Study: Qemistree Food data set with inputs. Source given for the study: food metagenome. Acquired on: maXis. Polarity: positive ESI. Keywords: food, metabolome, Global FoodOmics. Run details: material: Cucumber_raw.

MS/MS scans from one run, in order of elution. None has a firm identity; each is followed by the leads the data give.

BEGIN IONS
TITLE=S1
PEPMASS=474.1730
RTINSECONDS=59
148.0583 8
188.0720 6
201.1243 19 C9H17N2O3+
229.1181 18 C10H17N2O4+
247.1318 7 C15H19O3+
284.1151 11 C14H14N5O2+
327.1178 35 C14H19N2O7+
328.1257 10 C12H18N5O6+
345.1320 100
346.1357 25
END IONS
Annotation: Best ion formula, uncertain: C20H24N7O7+. Confidence 0.53.
Structure candidates for C20H23N7O7 [M+H]+, most likely first: Folinic acid, Nc1nc(=O)c2c([nH]1)NCC(CNc1ccc(C(=O)NC(CCC(=O)O)C(=O)O)cc1)N2C=O 0.30; 10-Formyltetrahydrofolate, Nc1nc2c(c(=O)[nH]1)NC(CN(C=O)c1ccc(C(=O)NC(CCC(=O)O)C(=O)O)cc1)CN2 0.07; other 0.63

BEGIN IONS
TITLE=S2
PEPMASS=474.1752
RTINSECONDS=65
194.0684 3
201.1239 3
259.1182 8
284.1174 8
302.1257 7 C14H16N5O3+
327.1212 36
328.1242 7
345.1308 100 C15H17N6O4+
346.1354 20
347.1343 4
END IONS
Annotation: [M+H]+ of C20H23N7O7, probably Folinic acid, Nc1nc(=O)c2c([nH]1)NCC(CNc1ccc(C(=O)NC(CCC(=O)O)C(=O)O)cc1)N2C=O. Class: Carboxylic acids and derivatives. Confidence 0.74.
Structure candidates for C20H23N7O7 [M+H]+, most likely first: Folinic acid, Nc1nc(=O)c2c([nH]1)NCC(CNc1ccc(C(=O)NC(CCC(=O)O)C(=O)O)cc1)N2C=O 0.74; CN1C(=O)c2nc(N)nc(=O)n2CC1CNc1ccc(C(=O)NC(CCC(=O)O)C(=O)O)cc1 0.05; 10-Formyltetrahydrofolate, Nc1nc2c(c(=O)[nH]1)NC(CN(C=O)c1ccc(C(=O)NC(CCC(=O)O)C(=O)O)cc1)CN2 0.03; other 0.18

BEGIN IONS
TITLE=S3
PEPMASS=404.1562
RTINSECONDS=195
86.0968 17
102.0561 4
143.1184 23
147.0434 10 C9H7O2+
175.0387 32 C10H7O3+
176.0389 5
192.0396 6
207.0652 100 C11H11O4+
208.0671 11
225.0749 5 C11H13O5+
END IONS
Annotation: [M+NH4]+ of C17H22O10; a weak lead is Sinapic acid O-glucoside, COc1cc(C=CC(=O)O)cc(OC)c1OC1OC(CO)C(O)C(O)C1O or something close to it. Class: Organooxygen compounds. This scan alone may not settle the call. Confidence 0.52.
Structure candidates for C17H22O10 [M+NH4]+, most likely first: Sinapic acid O-glucoside, COc1cc(C=CC(=O)O)cc(OC)c1OC1OC(CO)C(O)C(O)C1O 0.39; Sinapoylhexoside, COc1cc(C=CC(=O)OC2OC(CO)C(O)C(O)C2O)cc(OC)c1O 0.36; other 0.25

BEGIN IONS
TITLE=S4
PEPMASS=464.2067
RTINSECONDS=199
99.0552 26 C4H7N2O+
127.0507 10 C5H7N2O2+
130.0502 54 C5H8NO3+
145.0606 100 C5H9N2O3+
153.0648 16
177.0336 33
178.0172 12 C5H8NO4S+
199.0727 41
231.0459 9
256.0933 11 C10H14N3O5+
END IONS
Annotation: Best ion formula, uncertain: C19H34N3O8S+. Confidence 0.59.
Structure candidates for C19H33N3O8S [M+H]+, most likely first: GSHNA, CCCCCC1OC(O)CC1SCC(NC(=O)CCC(N)C(=O)O)C(=O)NCC(=O)O 0.40; other 0.60

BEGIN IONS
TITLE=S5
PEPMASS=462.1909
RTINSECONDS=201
125.0289 18 C6H7NS+•
130.0500 41 C5H8NO3+
137.0962 35 C9H13O+
145.0612 22 C5H9N2O3+
162.0215 91 C5H8NO3S+
177.0322 38 C5H9N2O3S+
179.0487 100
233.0583 42
297.1289 26 C10H21N2O8+
308.0924 41
END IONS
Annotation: C19H32N3O8S+; most likely C19H31N3O8S as [M+H]+. No structure assigned. Confidence 0.90.

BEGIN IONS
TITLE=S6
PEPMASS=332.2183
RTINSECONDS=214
86.0968 24 C5H12N+
87.0991 6
105.0329 9 C7H5O+
128.1059 8
132.1013 4 C6H14NO2+
149.0599 36 C9H9O2+
154.1255 4
173.1285 100 C8H17N2O2+
174.1324 10
272.1866 4 C14H26NO4+
END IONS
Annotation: [M+H]+ of C15H29N3O5; a weak lead is Ser-Ile-Leu, CCC(C)C(NC(=O)C(N)CO)C(=O)NC(CC(C)C)C(=O)O or something close to it. Confidence 0.50.
Structure candidates for C15H29N3O5 [M+H]+, most likely first: Ser-Ile-Ile, CCC(C)C(NC(=O)C(NC(=O)C(N)CO)C(C)CC)C(=O)O 0.16; Ser-Ile-Leu, CCC(C)C(NC(=O)C(N)CO)C(=O)NC(CC(C)C)C(=O)O 0.10; Ser-Leu-Leu, CC(C)CC(NC(=O)C(CC(C)C)NC(=O)C(N)CO)C(=O)O 0.04; Ser-Leu-Ile, CCC(C)C(NC(=O)C(CC(C)C)NC(=O)C(N)CO)C(=O)O 0.04; other 0.66

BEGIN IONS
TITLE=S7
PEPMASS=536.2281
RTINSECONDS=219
76.0221 17 C2H6NS+
130.0491 23 C5H8NO3+
162.0220 59 C5H8NO3S+
177.0328 18
179.0485 96
193.1233 42
211.1336 100 C12H19O3+
233.0579 40
245.0583 14
308.0912 73 C10H18N3O6S+
END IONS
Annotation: C22H38N3O10S+; most likely C22H37N3O10S as [M+H]+. No structure assigned. Confidence 0.74.

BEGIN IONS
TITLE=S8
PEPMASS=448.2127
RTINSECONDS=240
116.0161 21 C4H6NOS+
129.0708 10 C10H9+
144.0108 26 C5H6NO2S+
155.0888 22 C9H15S+
162.0221 100 C5H8NO3S+
173.0994 20 C9H17OS+
199.1150 18 C11H19OS+
216.1419 19 C11H22NOS+
302.1433 12 C14H24NO4S+
373.1795 19 C17H29N2O5S+
END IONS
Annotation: C19H34N3O7S+; most likely C19H33N3O7S as [M+H]+. No structure assigned. Confidence 0.97.
Structure candidates for C19H33N3O7S [M+H]+, most likely first: CCCCCCC(CC=O)SCC(NC(=O)CCC(N)C(=O)O)C(=O)NCC(=O)O 0.30; other 0.70

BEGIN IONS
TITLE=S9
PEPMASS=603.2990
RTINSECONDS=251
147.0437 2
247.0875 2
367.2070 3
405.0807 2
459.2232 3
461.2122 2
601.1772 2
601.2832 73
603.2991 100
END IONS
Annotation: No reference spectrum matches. Ranked ion formulas (unconfirmed): C35H44N2O5P+ (score 0.70, explains 85%). The first would be C35H43N2O5P as [M+H]+.

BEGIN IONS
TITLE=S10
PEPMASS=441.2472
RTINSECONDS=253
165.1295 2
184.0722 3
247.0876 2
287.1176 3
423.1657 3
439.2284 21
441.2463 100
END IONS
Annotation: Ion formula C21H38NaO8+; adduct and structure open. This scan alone may not settle the call.

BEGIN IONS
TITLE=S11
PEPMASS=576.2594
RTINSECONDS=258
130.0494 22 C5H8NO3+
145.0609 30 C5H9N2O3+
147.1170 15 C11H15+
162.0225 44 C5H8NO3S+
177.0326 26
179.0488 100
233.0592 34
233.1534 29 C15H21O2+
251.1650 35 C15H23O3+
308.0916 82
END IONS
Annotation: C25H42N3O10S+; most likely C25H41N3O10S as [M+H]+. No structure assigned. Class: Carboxylic acids and derivatives. Confidence 0.82.

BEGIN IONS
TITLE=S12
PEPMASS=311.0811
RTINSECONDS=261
92.0496 12 C6H6N+
108.0443 32 C6H6NO+
154.0608 8 C6H8N3O2+
155.0694 6 C8H11O3+
156.0115 38 C6H6NO2S+
156.0769 100 C6H10N3O2+
173.0599 6
218.0234 9 C6H8N3O4S+
245.1038 12 C12H13N4O2+
311.0813 23 C12H15N4O4S+ (precursor)
END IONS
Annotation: [M+H]+ of C12H14N4O4S, probably Sulfadimethoxine, COc1cc(NS(=O)(=O)c2ccc(N)cc2)nc(OC)n1. Confidence 0.79.
Structure candidates for C12H14N4O4S [M+H]+, most likely first: Sulfadimethoxine, COc1cc(NS(=O)(=O)c2ccc(N)cc2)nc(OC)n1 0.79; sulphamoprine, COc1cc(OC)nc(NS(=O)(=O)c2ccc(N)cc2)n1 0.09; Sulfadoxine, COc1ncnc(NS(=O)(=O)c2ccc(N)cc2)c1OC 0.05; other 0.07

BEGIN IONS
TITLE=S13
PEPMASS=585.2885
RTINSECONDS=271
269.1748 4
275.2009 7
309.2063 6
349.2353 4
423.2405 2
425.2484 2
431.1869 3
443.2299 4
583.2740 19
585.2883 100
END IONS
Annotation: Best ion formula, uncertain: C27H46NaO12+.

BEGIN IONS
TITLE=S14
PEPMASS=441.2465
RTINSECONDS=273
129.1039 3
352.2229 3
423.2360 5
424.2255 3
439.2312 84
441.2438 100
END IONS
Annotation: Ion formula C21H38NaO8+; adduct and structure open. This scan alone may not settle the call.

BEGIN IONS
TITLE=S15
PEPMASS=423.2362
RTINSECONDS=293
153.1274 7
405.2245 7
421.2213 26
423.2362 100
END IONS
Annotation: Best ion formula, uncertain: C21H36NaO7+.

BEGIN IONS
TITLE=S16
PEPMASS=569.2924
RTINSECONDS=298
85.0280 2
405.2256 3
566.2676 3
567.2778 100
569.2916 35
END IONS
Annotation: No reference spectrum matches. Ranked ion formulas (unconfirmed): C24H45N2O13+ (score 0.26, explains 93%).

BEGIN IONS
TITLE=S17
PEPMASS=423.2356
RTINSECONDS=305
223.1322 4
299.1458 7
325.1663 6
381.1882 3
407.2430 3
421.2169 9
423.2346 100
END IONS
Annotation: Best ion formula, uncertain: C21H36NaO7+. This scan alone may not settle the call.

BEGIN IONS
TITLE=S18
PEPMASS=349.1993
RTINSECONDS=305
98.9754 5
105.0687 6
107.0845 6 C8H11+
119.0864 5 C9H11+
143.0834 6
145.0988 9
147.1151 6
171.1205 7
259.1203 7
349.1994 100 C18H30NaO5+ (precursor)
END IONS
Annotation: Best ion formula, uncertain: C18H30NaO5+. Confidence 0.50.

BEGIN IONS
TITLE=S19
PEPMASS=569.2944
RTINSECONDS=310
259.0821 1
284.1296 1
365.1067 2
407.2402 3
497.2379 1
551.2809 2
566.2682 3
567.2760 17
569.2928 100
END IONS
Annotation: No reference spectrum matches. Ranked ion formulas (unconfirmed): C28H42N4NaO7+ (score 0.11, explains 100%). Mass differences fit C6H10O5 to 407.2402.

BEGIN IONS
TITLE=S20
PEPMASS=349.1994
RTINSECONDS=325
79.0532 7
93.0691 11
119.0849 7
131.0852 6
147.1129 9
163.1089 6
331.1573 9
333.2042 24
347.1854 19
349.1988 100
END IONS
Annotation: Best ion formula, uncertain: C18H30NaO5+.

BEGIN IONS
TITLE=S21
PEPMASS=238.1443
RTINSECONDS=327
79.0552 5
109.0640 15 C7H9O+
119.0861 9 C9H11+
133.1036 5
136.1131 35
148.0736 27
150.1293 9
162.0978 8
178.1234 100 C11H16NO+
179.1219 10
END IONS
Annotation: Best ion formula, uncertain: C13H20NO3+. This spectrum alone may not be enough to confirm it. Confidence 0.75.

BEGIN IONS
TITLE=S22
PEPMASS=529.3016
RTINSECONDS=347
105.0704 6 C8H9+
131.0865 6 C10H11+
145.1027 7
201.1645 6 C15H21+
219.1746 100 C15H23O+
220.1783 20
275.2001 31 C18H27O2+
276.2082 6
349.2374 78 C21H33O4+
350.2413 14
END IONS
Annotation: Best ion formula, uncertain: C27H45O10+. This scan alone may not settle the call. Confidence 0.86.

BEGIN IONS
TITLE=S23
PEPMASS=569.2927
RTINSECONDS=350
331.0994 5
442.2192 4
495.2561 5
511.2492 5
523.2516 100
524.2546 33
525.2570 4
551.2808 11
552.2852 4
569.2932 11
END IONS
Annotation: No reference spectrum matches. No formula scored well. Mass differences fit H2O to 551.2808, C2H6O to 523.2516.

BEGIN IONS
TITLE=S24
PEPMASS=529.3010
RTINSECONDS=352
119.0858 6 C9H11+
131.0842 5
133.1021 6
219.1745 100 C15H23O+
220.1779 15
275.1992 22 C18H27O2+
276.2061 5
349.1697 5
349.2384 27 C21H33O4+
350.2434 8
END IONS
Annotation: C27H45O10+; most likely C27H44O10 as [M+H]+. No structure assigned. This scan alone may not settle the call. Confidence 0.72.

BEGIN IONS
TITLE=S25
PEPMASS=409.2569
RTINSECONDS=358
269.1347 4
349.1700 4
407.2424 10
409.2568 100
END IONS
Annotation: Best ion formula, uncertain: C21H38NaO6+.

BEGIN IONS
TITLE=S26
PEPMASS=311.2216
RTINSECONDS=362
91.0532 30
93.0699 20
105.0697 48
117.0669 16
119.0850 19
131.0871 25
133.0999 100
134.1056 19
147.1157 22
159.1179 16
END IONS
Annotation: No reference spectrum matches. No formula scored well. By mass alone: 119.0850 C9H11+, 105.0697 C8H9+, 93.0699 C7H9+.

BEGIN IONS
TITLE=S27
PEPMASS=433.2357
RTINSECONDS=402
95.0852 13 C7H11+
98.9843 25 H4O4P+
109.1010 13 C8H13+
121.1007 14 C9H13+
135.1170 14 C10H15+
149.1331 11 C11H17+
173.0211 13 C3H10O6P+
261.2213 30 C18H29O+
335.2590 100 C21H35O3+
336.2622 25
END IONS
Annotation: C21H38O7P+; most likely C21H37O7P as [M+H]+. No structure assigned. Class: Glycerophospholipids. Confidence 0.89.

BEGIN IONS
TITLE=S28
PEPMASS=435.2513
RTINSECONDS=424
81.0696 6 C6H9+
95.0854 10 C7H11+
98.9838 15 H4O4P+
109.1010 10 C8H13+
123.1173 6 C9H15+
155.0103 12 C3H8O5P+
173.0216 9 C3H10O6P+
263.2368 10 C18H31O+
337.2741 100 C21H37O3+
338.2775 25
END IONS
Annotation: Tentatively the lipid LPA 18:2 (C21H39O7P, [M+H]+). Confidence 0.58.

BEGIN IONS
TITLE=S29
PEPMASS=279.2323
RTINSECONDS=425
67.0545 30 C5H7+
81.0689 66 C6H9+
93.0714 23
95.0852 100 C7H11+
107.0866 22
109.1011 45 C8H13+
121.0996 17
123.1157 18
149.1318 19 C11H17+
154.9418 17
END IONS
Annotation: Probably FA 18:3, C18H30O2, as [M+H]+. Confidence 0.80.

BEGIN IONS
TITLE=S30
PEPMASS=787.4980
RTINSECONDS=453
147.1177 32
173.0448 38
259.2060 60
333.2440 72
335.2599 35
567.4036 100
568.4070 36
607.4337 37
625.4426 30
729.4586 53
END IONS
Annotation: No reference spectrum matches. No formula scored well. Mass differences fit C6H10O5 to 625.4426, C6H12O6 to 607.4337.

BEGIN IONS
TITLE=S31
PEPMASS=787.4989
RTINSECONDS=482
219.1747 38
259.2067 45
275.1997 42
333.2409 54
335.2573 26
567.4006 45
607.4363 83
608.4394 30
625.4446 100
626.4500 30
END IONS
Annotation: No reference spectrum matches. No formula scored well. Mass differences fit C6H10O5 to 625.4446, C6H12O6 to 607.4363.

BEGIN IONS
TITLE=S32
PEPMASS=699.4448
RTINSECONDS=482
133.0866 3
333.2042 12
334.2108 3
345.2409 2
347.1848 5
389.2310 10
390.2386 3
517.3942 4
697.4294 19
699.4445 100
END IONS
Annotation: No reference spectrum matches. No formula scored well. By mass alone: 133.0866 C6H13O3+. Commonly read as 133.0866 (polyethylene glycol unit), though other structures fit.

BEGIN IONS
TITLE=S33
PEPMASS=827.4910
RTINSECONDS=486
219.1755 1
275.2035 1
313.2747 2 C19H37O3+
315.1949 2 C20H27O3+
349.2390 1 C21H33O4+
533.2728 5
534.2781 2
535.2874 7
536.2905 2
827.4911 100 C45H72NaO12+ (precursor)
END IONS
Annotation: Best ion formula, uncertain: C45H72NaO12+. Confidence 0.70.
Structure candidates for C45H72O12 [M+Na]+, most likely first: CCC=CCC1C(=O)C=CC1CCCCCCCC(=O)OCC(COC1OC(CO)C(O)C(O)C1O)OC(=O)CCCCCCCC1C=CC(=O)C1CCCCC (in silico) 0.13; other 0.87

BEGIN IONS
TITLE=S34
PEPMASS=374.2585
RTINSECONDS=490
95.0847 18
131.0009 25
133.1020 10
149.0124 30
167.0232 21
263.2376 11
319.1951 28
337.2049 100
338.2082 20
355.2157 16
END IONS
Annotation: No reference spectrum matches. No formula scored well. By mass alone: 133.1020 C10H13+, 95.0847 C7H11+.
